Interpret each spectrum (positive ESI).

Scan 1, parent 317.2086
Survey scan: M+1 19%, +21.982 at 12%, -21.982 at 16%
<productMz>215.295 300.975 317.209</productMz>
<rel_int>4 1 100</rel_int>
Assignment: Composition C18H30NaO3+; not identified further. This ion alone may not settle the call. Eluted at 479 s. Energy setting: 40.

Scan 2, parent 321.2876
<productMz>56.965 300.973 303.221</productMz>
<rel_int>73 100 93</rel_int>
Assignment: Composition C18H38N2NaO+; not identified further. This ion alone may not settle the call. The spectrum may be mixed. Eluted at 479 s. Energy setting: 40.

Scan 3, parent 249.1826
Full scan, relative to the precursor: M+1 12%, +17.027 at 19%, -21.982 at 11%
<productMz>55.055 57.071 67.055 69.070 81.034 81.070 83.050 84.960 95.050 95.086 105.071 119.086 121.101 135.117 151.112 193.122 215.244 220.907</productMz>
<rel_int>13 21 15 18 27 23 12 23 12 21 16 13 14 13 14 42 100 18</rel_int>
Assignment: By mass alone: 95.086 C7H11+, 81.070 C6H9+, 69.070 C5H9+, 67.055 C5H7+, 57.071 C4H9+, 55.055 C4H7+. Eluted at 479 s. Energy setting: 40.

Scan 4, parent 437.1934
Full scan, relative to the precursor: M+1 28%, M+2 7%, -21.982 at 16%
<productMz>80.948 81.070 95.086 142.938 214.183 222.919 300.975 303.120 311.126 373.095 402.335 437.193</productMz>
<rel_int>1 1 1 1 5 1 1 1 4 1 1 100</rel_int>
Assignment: Best ion formula, uncertain: C24H30NaO6+. Eluted at 479 s. Energy setting: 40.

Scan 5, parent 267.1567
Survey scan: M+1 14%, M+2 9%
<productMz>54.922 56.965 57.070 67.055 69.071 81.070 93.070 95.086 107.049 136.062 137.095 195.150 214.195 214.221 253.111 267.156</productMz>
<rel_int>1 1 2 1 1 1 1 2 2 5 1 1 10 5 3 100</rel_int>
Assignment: By mass alone: 95.086 C7H11+, 81.070 C6H9+, 69.071 C5H9+, 67.055 C5H7+, 57.070 C4H9+. Eluted at 479 s. Energy setting: 40.

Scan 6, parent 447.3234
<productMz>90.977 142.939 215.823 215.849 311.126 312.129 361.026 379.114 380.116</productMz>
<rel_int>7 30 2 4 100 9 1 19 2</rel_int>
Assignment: Best ion formula, uncertain: C29H44NaO2+. This ion alone may not settle the call. Some main peaks are unassigned, so the spectrum may be mixed. The spectrum may be mixed. Eluted at 479 s. Energy setting: 40.

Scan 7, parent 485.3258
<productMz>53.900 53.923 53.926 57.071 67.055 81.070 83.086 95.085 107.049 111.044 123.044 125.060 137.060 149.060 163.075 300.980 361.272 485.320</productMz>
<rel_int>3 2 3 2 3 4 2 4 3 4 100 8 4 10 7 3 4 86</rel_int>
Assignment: Candidate ion formulas, none certain: C30H45O5+ 0.81. The first would be C30H44O5 as [M+H]+. Assuming C30H45O5+: peaks explained: 163.075 C10H11O2+, 149.060 C9H9O2+, 137.060 C8H9O2+, 125.060 C7H9O2+, 123.044 C7H7O2+. The spectrum may be mixed. Eluted at 480 s. Energy setting: 40.

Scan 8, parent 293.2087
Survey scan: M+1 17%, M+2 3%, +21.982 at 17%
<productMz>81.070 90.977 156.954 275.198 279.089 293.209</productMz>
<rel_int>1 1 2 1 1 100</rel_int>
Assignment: Best ion formula, uncertain: C16H30NaO3+. This ion alone may not settle the call. Eluted at 480 s. Energy setting: 40.

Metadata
Source: Triticum aestivum
Instrument: Thermo Q Exactive HF-X Orbitrap
This injection: method: positive polarity, C18; material: grain; strain: Zhoumai 22; extract: 80% methanol; cultivar: ZM22; sample source: wheat grains
Dataset: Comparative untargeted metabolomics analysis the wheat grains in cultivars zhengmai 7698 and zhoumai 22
